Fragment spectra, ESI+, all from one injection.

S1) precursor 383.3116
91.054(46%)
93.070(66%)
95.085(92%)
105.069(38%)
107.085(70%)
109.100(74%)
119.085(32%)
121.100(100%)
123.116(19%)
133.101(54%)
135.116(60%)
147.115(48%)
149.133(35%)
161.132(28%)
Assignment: C23H43O4+; most likely C23H42O4 as [M+H]+. No structure assigned. tR 9.1 min.
Fragment ions: 91.054 C7H7+ | 93.070 C7H9+ | 95.085 C7H11+ | 105.069 C8H9+ | 107.085 C8H11+ | 109.100 C8H13+ | 119.085 C9H11+ | 123.116 C9H15+ | 133.101 C10H13+ | 135.116 C10H15+ | 149.133 C11H17+ | 161.132 C12H17+

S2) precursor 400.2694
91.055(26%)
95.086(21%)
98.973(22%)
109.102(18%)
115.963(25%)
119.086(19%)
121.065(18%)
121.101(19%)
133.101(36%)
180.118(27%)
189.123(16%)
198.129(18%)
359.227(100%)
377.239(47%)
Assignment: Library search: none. No confident formula. Fragments with one fitting formula: 133.101 C10H13+, 121.101 C9H13+, 121.065 C8H9O+, 119.086 C9H11+, 95.086 C7H11+. tR 9.3 min.

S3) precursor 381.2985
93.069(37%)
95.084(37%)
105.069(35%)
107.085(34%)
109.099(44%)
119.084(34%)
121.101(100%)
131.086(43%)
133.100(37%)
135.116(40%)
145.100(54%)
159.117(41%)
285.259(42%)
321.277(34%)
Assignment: C23H41O4+; most likely C23H40O4 as [M+H]+. No structure assigned. tR 9.4 min.
Fragment ions: 93.069 C7H9+ | 95.084 C7H11+ | 105.069 C8H9+ | 107.085 C8H11+ | 121.101 C9H13+ | 131.086 C10H11+ | 133.100 C10H13+ | 135.116 C10H15+ | 145.100 C11H13+ | 159.117 C12H15+ | 321.277 C21H37O2+ (C2H4O2 lost)

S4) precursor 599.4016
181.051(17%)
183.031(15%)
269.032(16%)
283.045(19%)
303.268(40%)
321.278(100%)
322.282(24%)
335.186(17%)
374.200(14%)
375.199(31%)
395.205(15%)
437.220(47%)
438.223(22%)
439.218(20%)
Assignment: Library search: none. No confident formula. tR 9.4 min.

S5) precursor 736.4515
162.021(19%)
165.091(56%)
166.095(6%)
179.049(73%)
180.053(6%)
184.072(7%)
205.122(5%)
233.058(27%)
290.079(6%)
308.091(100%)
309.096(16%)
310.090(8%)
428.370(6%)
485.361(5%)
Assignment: C39H66N3O8S+; most likely C39H65N3O8S as [M+H]+. No structure assigned. tR 9.7 min.
Fragment ions: 162.021 C5H8NO3S+ | 165.091 C10H13O2+ | 179.049 C13H7O+ | 205.122 C13H17O2+ | 310.090 C14H16NO7+ | 485.361 C31H49O4+

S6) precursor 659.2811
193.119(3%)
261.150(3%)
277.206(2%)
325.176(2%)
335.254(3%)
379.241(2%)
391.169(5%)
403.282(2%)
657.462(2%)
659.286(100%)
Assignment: C33H50NaO8P2+; most likely C33H50O8P2 as [M+Na]+. No structure assigned. Another ion of the same compound would help confirm this. tR 9.7 min.
Fragment ions: 193.119 C10H18NaO2+ | 335.254 C19H36NaO3+ | 659.286 precursor

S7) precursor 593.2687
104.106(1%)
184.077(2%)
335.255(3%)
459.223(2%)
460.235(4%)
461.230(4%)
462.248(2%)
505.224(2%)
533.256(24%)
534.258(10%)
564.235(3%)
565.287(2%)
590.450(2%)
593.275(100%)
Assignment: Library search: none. No confident formula. Mass differences fit C5H8O4 to 461.230. Fragments with one fitting formula: 104.106 C5H14NO+. tR 9.7 min.

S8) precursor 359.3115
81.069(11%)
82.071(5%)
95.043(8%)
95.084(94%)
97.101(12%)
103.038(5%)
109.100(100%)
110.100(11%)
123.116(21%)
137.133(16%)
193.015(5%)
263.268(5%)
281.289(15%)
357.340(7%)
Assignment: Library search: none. No confident formula. Fragments with one fitting formula: 137.133 C10H17+, 123.116 C9H15+, 103.038 C4H7O3+, 97.101 C7H13+. tR 9.8 min.

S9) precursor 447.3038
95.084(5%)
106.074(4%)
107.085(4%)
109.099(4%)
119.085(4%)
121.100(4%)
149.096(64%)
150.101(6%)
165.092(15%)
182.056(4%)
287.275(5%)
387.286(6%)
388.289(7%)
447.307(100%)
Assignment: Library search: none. No confident formula. Mass differences fit C2H4O2 to 387.286. Fragments with one fitting formula: 149.096 C10H13O+, 119.085 C9H11+, 107.085 C8H11+. tR 10.2 min.

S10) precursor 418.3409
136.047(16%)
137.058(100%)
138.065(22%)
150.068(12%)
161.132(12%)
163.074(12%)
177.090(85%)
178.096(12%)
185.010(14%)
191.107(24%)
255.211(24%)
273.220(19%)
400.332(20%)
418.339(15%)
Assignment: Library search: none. Candidate ion formulas, none certain: C23H49NO3P+, score 0.24. Mass differences fit H2O to 400.332. Fragments with one fitting formula: 161.132 C12H17+. tR 10.2 min.

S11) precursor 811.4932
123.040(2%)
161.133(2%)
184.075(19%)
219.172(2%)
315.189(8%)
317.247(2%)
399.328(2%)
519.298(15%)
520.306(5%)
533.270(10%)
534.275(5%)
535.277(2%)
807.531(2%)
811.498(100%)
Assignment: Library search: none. No confident formula. Fragments with one fitting formula: 161.133 C12H17+. tR 10.8 min.

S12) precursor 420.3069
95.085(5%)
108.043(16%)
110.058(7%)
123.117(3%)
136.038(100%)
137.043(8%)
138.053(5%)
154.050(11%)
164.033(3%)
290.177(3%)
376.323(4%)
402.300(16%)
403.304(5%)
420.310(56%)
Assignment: Ion formula probably C25H42NO4+. This spectrum alone may not be enough to confirm it. tR 10.9 min.
Possible structures for C25H41NO4 [M+H]+ (probability): 40% 2-hydroxy-5-(octadecanoylamino)benzoic acid, CCCCCCCCCCCCCCCCCC(=O)Nc1ccc(O)c(C(=O)O)c1 | 60% other
Fragment ions: 95.085 C7H11+ | 136.038 C7H6NO2+ | 154.050 C7H8NO3+ | 402.300 C25H40NO3+ (H2O lost) | 420.310 precursor

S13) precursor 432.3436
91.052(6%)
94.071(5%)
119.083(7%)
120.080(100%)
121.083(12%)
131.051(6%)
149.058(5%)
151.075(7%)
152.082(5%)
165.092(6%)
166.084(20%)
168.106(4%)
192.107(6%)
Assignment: Likely N-Stearoyl phenylalanine, CCCCCCCCCCCCCCCCCC(=O)NC(Cc1ccccc1)C(=O)O or a close isomer (C27H45NO3, [M+H]+). A better scan would help confirm this. tR 11.1 min.
Possible structures for C27H45NO3 [M+H]+ (probability): 75% N-Stearoyl phenylalanine, CCCCCCCCCCCCCCCCCC(=O)NC(Cc1ccccc1)C(=O)O | 25% other
Fragment ions: 120.080 C8H10N+ | 151.075 C9H11O2+

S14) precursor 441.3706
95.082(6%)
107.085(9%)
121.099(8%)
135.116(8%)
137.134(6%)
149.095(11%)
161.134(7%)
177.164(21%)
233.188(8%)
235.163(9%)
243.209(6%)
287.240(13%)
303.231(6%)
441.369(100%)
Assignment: C30H49O2+; most likely C30H48O2 as [M+H]+. No structure assigned. tR 11.2 min.

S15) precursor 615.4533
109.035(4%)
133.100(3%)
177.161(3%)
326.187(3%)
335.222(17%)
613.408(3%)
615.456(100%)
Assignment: Ion formula probably C36H64NaO6+. tR 11.3 min.
Fragment ions: 133.100 C10H13+ | 335.222 C20H31O4+ | 615.456 precursor

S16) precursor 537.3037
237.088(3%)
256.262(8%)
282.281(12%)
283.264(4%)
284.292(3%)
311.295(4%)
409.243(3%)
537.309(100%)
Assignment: Ion formula probably C31H47NaO4P+. Another ion of the same compound would help confirm this. tR 11.6 min.

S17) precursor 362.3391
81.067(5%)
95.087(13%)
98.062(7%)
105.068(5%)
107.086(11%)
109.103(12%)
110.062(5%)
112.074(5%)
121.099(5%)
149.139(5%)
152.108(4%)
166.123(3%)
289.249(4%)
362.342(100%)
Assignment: Ion formula probably C24H44NO+. tR 11.6 min.

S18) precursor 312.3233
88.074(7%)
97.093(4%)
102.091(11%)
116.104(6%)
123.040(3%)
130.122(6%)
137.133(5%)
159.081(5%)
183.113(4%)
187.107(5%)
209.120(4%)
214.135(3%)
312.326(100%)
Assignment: Ion formula probably C20H42NO+. tR 11.8 min.

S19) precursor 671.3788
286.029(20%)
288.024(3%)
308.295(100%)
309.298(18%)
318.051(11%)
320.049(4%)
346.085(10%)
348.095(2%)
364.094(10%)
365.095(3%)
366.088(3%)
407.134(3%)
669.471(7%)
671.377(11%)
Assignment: Ion formula probably C38H56ClN2O6+. tR 12.0 min.
Possible structures for C38H55ClN2O6 [M+H]+ (probability): 21% CCCCCCCCC=CCCCCCCCC(=O)NCCOCc1nc(C)c(C(=O)OC)c(-c2ccccc2Cl)c1C(=O)OCC (in silico) | 79% other
Fragment ions: 308.295 C20H38NO+ | 318.051 C16H13ClNO4+ | 671.377 precursor

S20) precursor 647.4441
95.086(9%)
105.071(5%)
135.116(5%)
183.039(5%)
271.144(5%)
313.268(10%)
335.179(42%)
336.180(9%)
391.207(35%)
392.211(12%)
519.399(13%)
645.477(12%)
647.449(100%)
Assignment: C36H64NaO8+; most likely C36H64O8 as [M+Na]+. No structure assigned. tR 12.1 min.

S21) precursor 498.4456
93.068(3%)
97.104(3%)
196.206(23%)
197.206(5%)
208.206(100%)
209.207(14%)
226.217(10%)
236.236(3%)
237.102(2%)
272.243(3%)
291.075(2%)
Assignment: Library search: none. Candidate ion formulas, none certain: C30H60NO4+, score 0.50. If right, neutral C30H59NO4, [M+H]+. Assuming C30H60NO4+: fragment formulas: 208.206 C14H26N+, 196.206 C13H26N+. tR 12.2 min.

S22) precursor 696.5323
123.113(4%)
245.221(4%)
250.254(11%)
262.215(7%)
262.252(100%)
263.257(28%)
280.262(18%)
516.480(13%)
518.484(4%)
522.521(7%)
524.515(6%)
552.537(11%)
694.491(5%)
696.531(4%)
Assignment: Ion formula probably C40H74NO8+. Class: Sphingolipids. A better scan would help confirm this. tR 12.3 min.
Fragment ions: 262.215 C17H28NO+ | 262.252 C18H32N+ | 280.262 C18H34NO+ | 522.521 C34H68NO2+ (C6H6O6 lost) | 696.531 precursor

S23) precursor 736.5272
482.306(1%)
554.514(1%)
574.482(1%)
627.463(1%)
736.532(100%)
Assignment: C40H75NNaO9+; most likely C40H75NO9 as [M+Na]+. No structure assigned. tR 12.3 min.
Fragment ions: 482.306 C24H45NNaO7+ | 554.514 C34H68NO4+ (C6H7NaO5 lost) | 736.532 precursor

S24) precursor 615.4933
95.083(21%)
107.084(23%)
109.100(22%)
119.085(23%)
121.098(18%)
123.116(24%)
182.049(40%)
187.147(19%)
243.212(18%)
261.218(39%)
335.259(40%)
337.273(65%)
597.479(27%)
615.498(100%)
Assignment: Composition C39H67O5+; not identified further. A better scan would help confirm this. tR 12.3 min.

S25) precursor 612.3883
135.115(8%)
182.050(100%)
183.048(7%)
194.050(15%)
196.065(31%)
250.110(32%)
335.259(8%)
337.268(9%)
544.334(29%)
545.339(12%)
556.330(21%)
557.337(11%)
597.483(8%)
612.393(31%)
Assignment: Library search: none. No confident formula. Mass differences fit C4H8 to 556.330. tR 12.3 min.

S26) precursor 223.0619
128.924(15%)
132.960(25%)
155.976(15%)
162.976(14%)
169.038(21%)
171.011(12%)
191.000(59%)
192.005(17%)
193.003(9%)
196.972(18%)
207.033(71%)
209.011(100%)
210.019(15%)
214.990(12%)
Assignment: Reads as metal adduct ion. tR 12.6 min.

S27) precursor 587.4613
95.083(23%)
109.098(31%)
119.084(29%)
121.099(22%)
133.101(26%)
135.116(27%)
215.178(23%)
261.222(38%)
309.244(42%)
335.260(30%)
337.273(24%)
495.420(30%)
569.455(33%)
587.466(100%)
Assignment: Ion formula probably C37H63O5+. This spectrum alone may not be enough to confirm it. tR 12.7 min.

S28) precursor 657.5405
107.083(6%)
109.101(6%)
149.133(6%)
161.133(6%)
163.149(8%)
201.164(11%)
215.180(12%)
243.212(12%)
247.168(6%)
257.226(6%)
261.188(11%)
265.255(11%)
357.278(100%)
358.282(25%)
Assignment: Ion formula probably C42H73O5+. Another ion of the same compound would help confirm this. tR 12.9 min.
Fragment ions: 109.101 C8H13+ | 149.133 C11H17+ | 161.133 C12H17+ | 201.164 C15H21+ | 247.168 C16H23O2+ | 257.226 C19H29+ | 357.278 C24H37O2+

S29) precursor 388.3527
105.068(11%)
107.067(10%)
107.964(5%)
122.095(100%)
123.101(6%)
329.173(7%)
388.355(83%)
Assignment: Ion formula probably C26H46NO+. A better scan would help confirm this. tR 12.9 min.

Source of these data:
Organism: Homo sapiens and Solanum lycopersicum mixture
MS platform: maXis
Sample: extract: 70/30 methanol/water, SPE Oasis HLB; serum percent: 25; material: mixture of human serum (NIST SRM 1950), human fecal extracts and tomato seedling extract
Data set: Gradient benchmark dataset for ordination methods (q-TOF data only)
